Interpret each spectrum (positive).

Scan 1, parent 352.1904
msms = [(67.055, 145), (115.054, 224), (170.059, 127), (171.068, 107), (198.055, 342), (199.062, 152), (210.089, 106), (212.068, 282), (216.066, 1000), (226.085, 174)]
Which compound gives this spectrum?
Best ion formula, uncertain: C22H26NO3+. RT = 11.8 min.
Peak assignments: m/z 226.085 C14H12NO2+; m/z 216.066 C12H10NO3+; m/z 199.062 C12H9NO2+•; m/z 198.055 C12H8NO2+; m/z 171.068 C11H9NO+•; m/z 170.059 C11H8NO+; m/z 115.054 C9H7+; m/z 67.055 C5H7+

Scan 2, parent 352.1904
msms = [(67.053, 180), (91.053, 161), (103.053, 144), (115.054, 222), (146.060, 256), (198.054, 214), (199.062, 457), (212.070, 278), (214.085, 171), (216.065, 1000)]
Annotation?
Best ion formula, uncertain: C22H26NO3+. RT = 11.9 min.
Peak assignments: m/z 216.065 C12H10NO3+; m/z 214.085 C13H12NO2+; m/z 212.070 C13H10NO2+; m/z 199.062 C12H9NO2+•; m/z 198.054 C12H8NO2+; m/z 146.060 C9H8NO+; m/z 115.054 C9H7+; m/z 103.053 C8H7+

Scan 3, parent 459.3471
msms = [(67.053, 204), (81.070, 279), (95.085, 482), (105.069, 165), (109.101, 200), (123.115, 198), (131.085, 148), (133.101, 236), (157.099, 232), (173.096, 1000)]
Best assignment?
C29H47O4+; most likely C29H46O4 as [M+H]+. No structure assigned. RT = 11.9 min.
Peak assignments: m/z 173.096 C12H13O+; m/z 133.101 C10H13+; m/z 131.085 C10H11+; m/z 109.101 C8H13+; m/z 105.069 C8H9+; m/z 95.085 C7H11+; m/z 81.070 C6H9+

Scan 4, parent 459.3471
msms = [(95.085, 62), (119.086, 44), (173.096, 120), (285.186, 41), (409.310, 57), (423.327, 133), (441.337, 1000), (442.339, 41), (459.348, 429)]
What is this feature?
Ion formula C29H47O4+; adduct and structure open. RT = 11.9 min

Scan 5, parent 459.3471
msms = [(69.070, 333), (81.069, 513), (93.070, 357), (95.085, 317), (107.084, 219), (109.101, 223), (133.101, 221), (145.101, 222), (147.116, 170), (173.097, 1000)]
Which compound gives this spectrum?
C29H47O4+; most likely C29H46O4 as [M+H]+. No structure assigned. RT = 11.9 min.
Peak assignments: m/z 173.097 C12H13O+; m/z 147.116 C11H15+; m/z 145.101 C11H13+; m/z 133.101 C10H13+; m/z 109.101 C8H13+; m/z 107.084 C8H11+; m/z 95.085 C7H11+; m/z 93.070 C7H9+; m/z 81.069 C6H9+; m/z 69.070 C5H9+

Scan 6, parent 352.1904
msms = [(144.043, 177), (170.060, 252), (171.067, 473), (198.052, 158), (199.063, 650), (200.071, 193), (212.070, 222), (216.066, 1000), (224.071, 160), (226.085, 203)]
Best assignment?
Best ion formula, uncertain: C22H26NO3+. RT = 11.9 min.
Peak assignments: m/z 226.085 C14H12NO2+; m/z 216.066 C12H10NO3+; m/z 212.070 C13H10NO2+; m/z 200.071 C12H10NO2+; m/z 199.063 C12H9NO2+•; m/z 171.067 C11H9NO+•; m/z 170.060 C11H8NO+; m/z 144.043 C9H6NO+

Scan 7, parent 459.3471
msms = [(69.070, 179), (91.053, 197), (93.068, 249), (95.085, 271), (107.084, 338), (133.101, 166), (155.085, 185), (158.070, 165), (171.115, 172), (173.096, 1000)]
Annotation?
Best ion formula, uncertain: C29H47O4+. RT = 11.9 min.
Peak assignments: m/z 173.096 C12H13O+; m/z 155.085 C12H11+; m/z 133.101 C10H13+; m/z 95.085 C7H11+; m/z 91.053 C7H7+; m/z 69.070 C5H9+

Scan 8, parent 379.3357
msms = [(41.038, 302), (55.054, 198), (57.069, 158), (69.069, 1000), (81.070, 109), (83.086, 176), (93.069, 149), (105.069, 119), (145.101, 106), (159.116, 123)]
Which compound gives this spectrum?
Ion formula C28H43+; adduct and structure open. Class: Steroids and steroid derivatives. This scan alone may not settle the call. RT = 11.9 min.
Peak assignments: m/z 159.116 C12H15+; m/z 145.101 C11H13+; m/z 105.069 C8H9+; m/z 93.069 C7H9+; m/z 83.086 C6H11+; m/z 81.070 C6H9+; m/z 69.069 C5H9+; m/z 57.069 C4H9+; m/z 55.054 C4H7+; m/z 41.038 C3H5+
Structure candidates, most likely first: Ergosterol, CC(C)C(C)C=CC(C)C1CCC2C3=CC=C4CC(O)CCC4(C)C3CCC21C as [M+H-H2O]+: 0.23; CC(C)C(C)C=CC(C)C1CCC2C3C(O)C=C4CC(O)CCC4(C)C3CCC12C as [M+H-2H2O]+: 0.07; CC1=C(C=CC2=CCCC3(C)C2CCC3C(C)C=CC(C)C(C)C)CC(O)CC1 as [M+H-H2O]+: 0.04; ergosta-7,22-diene-3beta,6beta-diol, CC(C)C(C)C=CC(C)C1CCC2C3=CC(O)C4CC(O)CCC4(C)C3CCC21C as [M+H-2H2O]+: 0.03; none of these: 0.63

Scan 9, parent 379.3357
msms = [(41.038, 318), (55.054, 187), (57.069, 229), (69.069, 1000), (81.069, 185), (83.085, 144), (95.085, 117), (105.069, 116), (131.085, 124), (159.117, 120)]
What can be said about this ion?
Ion formula C28H43+; adduct and structure open. This scan alone may not settle the call. RT = 12.0 min.
Peak assignments: m/z 159.117 C12H15+; m/z 131.085 C10H11+; m/z 105.069 C8H9+; m/z 95.085 C7H11+; m/z 83.085 C6H11+; m/z 81.069 C6H9+; m/z 69.069 C5H9+; m/z 57.069 C4H9+; m/z 55.054 C4H7+; m/z 41.038 C3H5+
Structure candidates, most likely first: Ergosterol, CC(C)C(C)C=CC(C)C1CCC2C3=CC=C4CC(O)CCC4(C)C3CCC21C as [M+H-H2O]+: 0.23; CC(C)C(C)C=CC(C)C1CCC2C3C(O)C=C4CC(O)CCC4(C)C3CCC12C as [M+H-2H2O]+: 0.07; CC1=C(C=CC2=CCCC3(C)C2CCC3C(C)C=CC(C)C(C)C)CC(O)CC1 as [M+H-H2O]+: 0.04; ergosta-7,22-diene-3beta,6beta-diol, CC(C)C(C)C=CC(C)C1CCC2C3=CC(O)C4CC(O)CCC4(C)C3CCC21C as [M+H-2H2O]+: 0.03; none of these: 0.63

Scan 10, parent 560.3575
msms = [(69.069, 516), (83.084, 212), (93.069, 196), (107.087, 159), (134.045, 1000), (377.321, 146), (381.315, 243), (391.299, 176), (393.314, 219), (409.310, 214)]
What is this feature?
Best ion formula, uncertain: C32H50NO7+. RT = 12.0 min.
Peak assignments: m/z 409.310 C28H41O2+; m/z 393.314 C28H41O+; m/z 391.299 C28H39O+; m/z 381.315 C27H41O+; m/z 134.045 C4H8NO4+; m/z 93.069 C7H9+; m/z 69.069 C5H9+

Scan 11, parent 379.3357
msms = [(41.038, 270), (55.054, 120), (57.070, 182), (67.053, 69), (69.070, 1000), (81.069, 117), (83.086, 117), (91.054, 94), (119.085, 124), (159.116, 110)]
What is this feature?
Ion formula C28H43+; adduct and structure open. This scan alone may not settle the call. RT = 12.0 min.
Peak assignments: m/z 159.116 C12H15+; m/z 119.085 C9H11+; m/z 91.054 C7H7+; m/z 83.086 C6H11+; m/z 81.069 C6H9+; m/z 69.070 C5H9+; m/z 67.053 C5H7+; m/z 57.070 C4H9+; m/z 55.054 C4H7+; m/z 41.038 C3H5+
Structure candidates, most likely first: Ergosterol, CC(C)C(C)C=CC(C)C1CCC2C3=CC=C4CC(O)CCC4(C)C3CCC21C as [M+H-H2O]+: 0.23; CC(C)C(C)C=CC(C)C1CCC2C3C(O)C=C4CC(O)CCC4(C)C3CCC12C as [M+H-2H2O]+: 0.07; CC1=C(C=CC2=CCCC3(C)C2CCC3C(C)C=CC(C)C(C)C)CC(O)CC1 as [M+H-H2O]+: 0.04; ergosta-7,22-diene-3beta,6beta-diol, CC(C)C(C)C=CC(C)C1CCC2C3=CC(O)C4CC(O)CCC4(C)C3CCC21C as [M+H-2H2O]+: 0.03; none of these: 0.63

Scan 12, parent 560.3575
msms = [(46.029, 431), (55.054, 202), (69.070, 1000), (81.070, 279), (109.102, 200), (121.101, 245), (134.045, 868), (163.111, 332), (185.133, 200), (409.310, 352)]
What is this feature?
Best ion formula, uncertain: C32H50NO7+. RT = 12.0 min.
Peak assignments: m/z 409.310 C28H41O2+; m/z 185.133 C14H17+; m/z 163.111 C11H15O+; m/z 134.045 C4H8NO4+; m/z 121.101 C9H13+; m/z 109.102 C8H13+; m/z 81.070 C6H9+; m/z 69.070 C5H9+; m/z 55.054 C4H7+; m/z 46.029 CH4NO+

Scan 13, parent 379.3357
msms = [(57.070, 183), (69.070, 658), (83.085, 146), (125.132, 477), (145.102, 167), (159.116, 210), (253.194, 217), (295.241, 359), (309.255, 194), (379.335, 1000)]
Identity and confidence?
[M+H-H2O]+ of C28H44O; best candidate, uncertain: Ergosterol, CC(C)C(C)C=CC(C)C1CCC2C3=CC=C4CC(O)CCC4(C)C3CCC21C. RT = 12.0 min.
Peak assignments: m/z 379.335 precursor; m/z 295.241 C22H31+ (C6H12 lost); m/z 253.194 C19H25+; m/z 159.116 C12H15+; m/z 145.102 C11H13+; m/z 125.132 C9H17+; m/z 83.085 C6H11+; m/z 69.070 C5H9+; m/z 57.070 C4H9+
Structure candidates for C28H44O [M+H-H2O]+, most likely first: Ergosterol, CC(C)C(C)C=CC(C)C1CCC2C3=CC=C4CC(O)CCC4(C)C3CCC21C: 0.56; none of these: 0.44

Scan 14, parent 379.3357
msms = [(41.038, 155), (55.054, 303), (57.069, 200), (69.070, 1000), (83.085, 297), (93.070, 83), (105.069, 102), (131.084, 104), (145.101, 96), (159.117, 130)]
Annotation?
Ion formula C28H43+; adduct and structure open. Class: Steroids and steroid derivatives. This scan alone may not settle the call. RT = 12.0 min.
Peak assignments: m/z 159.117 C12H15+; m/z 145.101 C11H13+; m/z 105.069 C8H9+; m/z 93.070 C7H9+; m/z 83.085 C6H11+; m/z 69.070 C5H9+; m/z 57.069 C4H9+; m/z 55.054 C4H7+; m/z 41.038 C3H5+
Structure candidates, most likely first: Ergosterol, CC(C)C(C)C=CC(C)C1CCC2C3=CC=C4CC(O)CCC4(C)C3CCC21C as [M+H-H2O]+: 0.23; CC(C)C(C)C=CC(C)C1CCC2C3C(O)C=C4CC(O)CCC4(C)C3CCC12C as [M+H-2H2O]+: 0.07; CC1=C(C=CC2=CCCC3(C)C2CCC3C(C)C=CC(C)C(C)C)CC(O)CC1 as [M+H-H2O]+: 0.04; ergosta-7,22-diene-3beta,6beta-diol, CC(C)C(C)C=CC(C)C1CCC2C3=CC(O)C4CC(O)CCC4(C)C3CCC21C as [M+H-2H2O]+: 0.03; none of these: 0.63

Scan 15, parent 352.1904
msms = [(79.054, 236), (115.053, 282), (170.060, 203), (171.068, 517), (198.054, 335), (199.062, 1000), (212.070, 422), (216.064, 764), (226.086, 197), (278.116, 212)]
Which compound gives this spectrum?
Best ion formula, uncertain: C22H26NO3+. RT = 12.1 min.
Peak assignments: m/z 226.086 C14H12NO2+; m/z 212.070 C13H10NO2+; m/z 199.062 C12H9NO2+•; m/z 198.054 C12H8NO2+; m/z 171.068 C11H9NO+•; m/z 170.060 C11H8NO+; m/z 115.053 C9H7+; m/z 79.054 C6H7+

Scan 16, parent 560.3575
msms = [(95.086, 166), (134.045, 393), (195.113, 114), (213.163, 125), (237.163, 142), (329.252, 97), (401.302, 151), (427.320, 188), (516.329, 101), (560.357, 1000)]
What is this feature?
Best ion formula, uncertain: C32H50NO7+. RT = 12.1 min.
Peak assignments: m/z 560.357 precursor; m/z 516.329 C30H46NO6+ (C2H4O lost); m/z 427.320 C28H43O3+; m/z 237.163 C18H21+; m/z 213.163 C16H21+; m/z 134.045 C4H8NO4+; m/z 95.086 C7H11+

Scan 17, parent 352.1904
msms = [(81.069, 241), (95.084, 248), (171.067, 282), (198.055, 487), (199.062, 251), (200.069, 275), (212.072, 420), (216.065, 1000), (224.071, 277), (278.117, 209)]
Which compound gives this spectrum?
Best ion formula, uncertain: C22H26NO3+. RT = 12.1 min.
Peak assignments: m/z 278.117 C18H16NO2+ (C4H10O lost); m/z 216.065 C12H10NO3+; m/z 200.069 C12H10NO2+; m/z 199.062 C12H9NO2+•; m/z 198.055 C12H8NO2+; m/z 171.067 C11H9NO+•; m/z 95.084 C7H11+; m/z 81.069 C6H9+

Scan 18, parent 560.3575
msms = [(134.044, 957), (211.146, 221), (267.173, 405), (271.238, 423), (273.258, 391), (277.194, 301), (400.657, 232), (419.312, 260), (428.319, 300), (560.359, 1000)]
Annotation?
Best ion formula, uncertain: C32H50NO7+. This scan alone may not settle the call. RT = 12.1 min

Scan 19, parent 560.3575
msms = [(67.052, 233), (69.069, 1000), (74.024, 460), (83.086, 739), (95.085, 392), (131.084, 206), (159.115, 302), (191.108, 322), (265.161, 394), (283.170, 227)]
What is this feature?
Best ion formula, uncertain: C32H50NO7+. RT = 12.1 min.
Peak assignments: m/z 95.085 C7H11+; m/z 83.086 C6H11+; m/z 74.024 C2H4NO2+; m/z 69.069 C5H9+

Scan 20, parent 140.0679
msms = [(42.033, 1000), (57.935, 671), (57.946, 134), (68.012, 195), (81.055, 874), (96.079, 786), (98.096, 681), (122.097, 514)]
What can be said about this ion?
C5H11NNaO2+; most likely C5H11NO2 as [M+Na]+. No structure assigned. This scan alone may not settle the call. RT = 12.2 min.
Peak assignments: m/z 96.079 C4H11NNa+ (CO2 lost); m/z 42.033 C2H4N+ (C3H7NaO2 lost)
Structure candidates for C5H11NO2 [M+Na]+, most likely first: CNC(C)(C)C(=O)O: 0.30; none of these: 0.70

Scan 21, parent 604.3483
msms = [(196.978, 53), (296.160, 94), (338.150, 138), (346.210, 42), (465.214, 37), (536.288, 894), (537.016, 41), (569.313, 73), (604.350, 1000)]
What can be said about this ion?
Best ion formula, uncertain: C34H46N5O5+. RT = 12.2 min

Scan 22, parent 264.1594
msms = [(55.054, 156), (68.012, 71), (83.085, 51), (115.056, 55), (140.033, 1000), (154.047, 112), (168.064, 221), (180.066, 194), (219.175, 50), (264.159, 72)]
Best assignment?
Best ion formula, uncertain: C15H22NO3+. This scan alone may not settle the call. RT = 12.2 min.
Peak assignments: m/z 264.159 precursor; m/z 180.066 C9H10NO3+ (C6H12 lost); m/z 168.064 C8H10NO3+ (C7H12 lost); m/z 140.033 C6H6NO3+; m/z 83.085 C6H11+; m/z 68.012 C3H2NO+; m/z 55.054 C4H7+
Structure candidates for C15H21NO3 [M+H]+, most likely first: Pyridoxatin, C=CC1CC(C)CC(C)C1c1c(O)ccn(O)c1=O: 0.17; none of these: 0.83

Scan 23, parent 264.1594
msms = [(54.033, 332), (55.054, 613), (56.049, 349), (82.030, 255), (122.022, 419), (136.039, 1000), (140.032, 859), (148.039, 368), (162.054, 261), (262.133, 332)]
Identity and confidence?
Best ion formula, uncertain: C15H22NO3+. RT = 12.2 min.
Peak assignments: m/z 162.054 C9H8NO2+; m/z 148.039 C8H6NO2+; m/z 136.039 C7H6NO2+; m/z 56.049 C3H6N+; m/z 55.054 C4H7+; m/z 54.033 C3H4N+
Structure candidates for C15H21NO3 [M+H]+, most likely first: Pyridoxatin, C=CC1CC(C)CC(C)C1c1c(O)ccn(O)c1=O: 0.20; none of these: 0.80

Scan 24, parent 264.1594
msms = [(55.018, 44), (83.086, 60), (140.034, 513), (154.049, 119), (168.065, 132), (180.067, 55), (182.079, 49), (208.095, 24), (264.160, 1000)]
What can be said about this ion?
Best ion formula, uncertain: C15H22NO3+. This scan alone may not settle the call. RT = 12.2 min.
Peak assignments: m/z 264.160 precursor; m/z 168.065 C8H10NO3+ (C7H12 lost); m/z 154.049 C7H8NO3+; m/z 140.034 C6H6NO3+; m/z 83.086 C6H11+; m/z 55.018 C3H3O+
Structure candidates for C15H21NO3 [M+H]+, most likely first: Pyridoxatin, C=CC1CC(C)CC(C)C1c1c(O)ccn(O)c1=O: 0.17; none of these: 0.83

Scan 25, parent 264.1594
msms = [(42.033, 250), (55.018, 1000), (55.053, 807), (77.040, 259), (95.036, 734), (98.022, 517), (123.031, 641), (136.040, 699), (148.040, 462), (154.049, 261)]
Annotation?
Best ion formula, uncertain: C15H22NO3+. This scan alone may not settle the call. RT = 12.2 min.
Peak assignments: m/z 154.049 C7H8NO3+; m/z 123.031 C6H5NO2+•; m/z 95.036 C5H5NO+•; m/z 55.053 C4H7+; m/z 55.018 C3H3O+
Structure candidates for C15H21NO3 [M+H]+, most likely first: Pyridoxatin, C=CC1CC(C)CC(C)C1c1c(O)ccn(O)c1=O: 0.17; none of these: 0.83

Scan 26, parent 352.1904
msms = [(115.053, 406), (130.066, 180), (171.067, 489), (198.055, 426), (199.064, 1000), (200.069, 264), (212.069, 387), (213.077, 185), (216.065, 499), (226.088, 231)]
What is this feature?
Best ion formula, uncertain: C22H26NO3+. RT = 12.2 min

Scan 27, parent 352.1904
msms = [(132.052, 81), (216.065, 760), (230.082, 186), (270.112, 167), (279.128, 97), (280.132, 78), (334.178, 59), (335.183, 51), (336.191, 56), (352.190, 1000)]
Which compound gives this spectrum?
Ion formula C22H26NO3+; adduct and structure open. This scan alone may not settle the call. RT = 12.3 min.
Peak assignments: m/z 352.190 precursor; m/z 280.132 C18H18NO2+ (C4H8O lost); m/z 270.112 C16H16NO3+ (C6H10 lost); m/z 216.065 C12H10NO3+

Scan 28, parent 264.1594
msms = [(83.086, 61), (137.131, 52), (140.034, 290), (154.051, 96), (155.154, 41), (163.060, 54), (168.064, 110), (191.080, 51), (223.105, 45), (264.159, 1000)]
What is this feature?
Ion formula C15H22NO3+; adduct and structure open. This scan alone may not settle the call. RT = 12.3 min.
Peak assignments: m/z 264.159 precursor; m/z 168.064 C8H10NO3+ (C7H12 lost); m/z 140.034 C6H6NO3+; m/z 137.131 C10H17+; m/z 83.086 C6H11+
Structure candidates for C15H21NO3 [M+H]+, most likely first: Pyridoxatin, C=CC1CC(C)CC(C)C1c1c(O)ccn(O)c1=O: 0.31; CC1CCC2C(C1)c1c(ccn(O)c1=O)OC2(C)C: 0.07; C=C(C)C1CCC(C)CC1c1c(O)ccn(O)c1=O: 0.06; none of these: 0.56

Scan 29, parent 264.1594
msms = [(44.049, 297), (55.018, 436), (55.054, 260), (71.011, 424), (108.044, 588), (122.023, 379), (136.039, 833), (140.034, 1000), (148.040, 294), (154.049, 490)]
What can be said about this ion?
C15H22NO3+; most likely C15H21NO3 as [M+H]+. No structure assigned. RT = 12.3 min.
Peak assignments: m/z 154.049 C7H8NO3+; m/z 148.040 C8H6NO2+; m/z 140.034 C6H6NO3+; m/z 136.039 C7H6NO2+; m/z 122.023 C6H4NO2+; m/z 108.044 C6H6NO+; m/z 55.054 C4H7+; m/z 55.018 C3H3O+; m/z 44.049 C2H6N+
Structure candidates for C15H21NO3 [M+H]+, most likely first: Pyridoxatin, C=CC1CC(C)CC(C)C1c1c(O)ccn(O)c1=O: 0.18; CC1CCC2C(C1)c1c(ccn(O)c1=O)OC2(C)C: 0.08; C=C(C)C1CCC(C)CC1c1c(O)ccn(O)c1=O: 0.06; none of these: 0.68

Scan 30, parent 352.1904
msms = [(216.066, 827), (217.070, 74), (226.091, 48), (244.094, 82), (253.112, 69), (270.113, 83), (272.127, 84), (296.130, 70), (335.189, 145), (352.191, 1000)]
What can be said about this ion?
Ion formula C22H26NO3+; adduct and structure open. This scan alone may not settle the call. RT = 12.3 min

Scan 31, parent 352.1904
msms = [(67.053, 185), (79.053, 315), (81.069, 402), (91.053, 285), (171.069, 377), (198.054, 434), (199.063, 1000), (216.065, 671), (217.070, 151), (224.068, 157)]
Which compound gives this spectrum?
Best ion formula, uncertain: C22H26NO3+. RT = 12.3 min.
Peak assignments: m/z 216.065 C12H10NO3+; m/z 199.063 C12H9NO2+•; m/z 198.054 C12H8NO2+; m/z 81.069 C6H9+; m/z 79.053 C6H7+; m/z 67.053 C5H7+

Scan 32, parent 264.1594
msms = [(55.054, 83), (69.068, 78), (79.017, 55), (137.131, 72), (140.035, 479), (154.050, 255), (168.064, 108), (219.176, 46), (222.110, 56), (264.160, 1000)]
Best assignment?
C15H22NO3+; most likely C15H21NO3 as [M+H]+. No structure assigned. This scan alone may not settle the call. RT = 12.4 min.
Peak assignments: m/z 264.160 precursor; m/z 154.050 C7H8NO3+; m/z 140.035 C6H6NO3+; m/z 79.017 C5H3O+; m/z 55.054 C4H7+
Structure candidates for C15H21NO3 [M+H]+, most likely first: Pyridoxatin, C=CC1CC(C)CC(C)C1c1c(O)ccn(O)c1=O: 0.27; C=CC1CC(C)CC(C)C1c1c(O)n(O)ccc1=O: 0.03; (3-methylcyclohexyl) 2-ethoxypyridine-3-carboxylate, CCOc1ncccc1C(=O)OC1CCCC(C)C1: 0.03; ethyl 6-(3-methylcyclohexyl)oxypyridine-3-carboxylate, CCOC(=O)c1ccc(OC2CCCC(C)C2)nc1: 0.03; none of these: 0.64

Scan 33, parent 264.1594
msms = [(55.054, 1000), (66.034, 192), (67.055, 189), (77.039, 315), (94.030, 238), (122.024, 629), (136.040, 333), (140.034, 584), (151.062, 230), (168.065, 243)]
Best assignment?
C15H22NO3+; most likely C15H21NO3 as [M+H]+. No structure assigned. RT = 12.4 min.
Peak assignments: m/z 168.065 C8H10NO3+ (C7H12 lost); m/z 151.062 C8H9NO2+•; m/z 140.034 C6H6NO3+; m/z 136.040 C7H6NO2+; m/z 122.024 C6H4NO2+; m/z 77.039 C6H5+; m/z 67.055 C5H7+; m/z 66.034 C4H4N+; m/z 55.054 C4H7+
Structure candidates for C15H21NO3 [M+H]+, most likely first: Pyridoxatin, C=CC1CC(C)CC(C)C1c1c(O)ccn(O)c1=O: 0.38; C=CC1CC(C)CC(C)C1c1c(O)n(O)ccc1=O: 0.04; (3-methylcyclohexyl) 2-ethoxypyridine-3-carboxylate, CCOc1ncccc1C(=O)OC1CCCC(C)C1: 0.04; ethyl 6-(3-methylcyclohexyl)oxypyridine-3-carboxylate, CCOC(=O)c1ccc(OC2CCCC(C)C2)nc1: 0.04; none of these: 0.50

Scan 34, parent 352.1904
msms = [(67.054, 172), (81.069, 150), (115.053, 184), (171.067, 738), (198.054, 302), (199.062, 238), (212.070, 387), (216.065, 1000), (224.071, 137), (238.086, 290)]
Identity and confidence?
Best ion formula, uncertain: C22H26NO3+. RT = 12.4 min.
Peak assignments: m/z 238.086 C15H12NO2+; m/z 216.065 C12H10NO3+; m/z 212.070 C13H10NO2+; m/z 199.062 C12H9NO2+•; m/z 198.054 C12H8NO2+; m/z 171.067 C11H9NO+•; m/z 81.069 C6H9+; m/z 67.054 C5H7+

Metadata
Species: Aspergillus section Flavi
Acquired on: Agilent Quadrupole Time-of-Flight LC/MS
Preparation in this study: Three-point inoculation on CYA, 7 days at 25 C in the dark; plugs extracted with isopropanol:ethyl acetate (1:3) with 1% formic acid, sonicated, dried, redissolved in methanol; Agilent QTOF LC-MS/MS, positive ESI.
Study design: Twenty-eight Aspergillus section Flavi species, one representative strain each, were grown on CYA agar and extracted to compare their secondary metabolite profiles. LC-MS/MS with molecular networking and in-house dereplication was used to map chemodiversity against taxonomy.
Run details: medium: Czapek yeast agar (CYA); material: agar culture plugs; extract: isopropanol:ethyl acetate (1:3) with 1% formic acid; time: 7 days
Title: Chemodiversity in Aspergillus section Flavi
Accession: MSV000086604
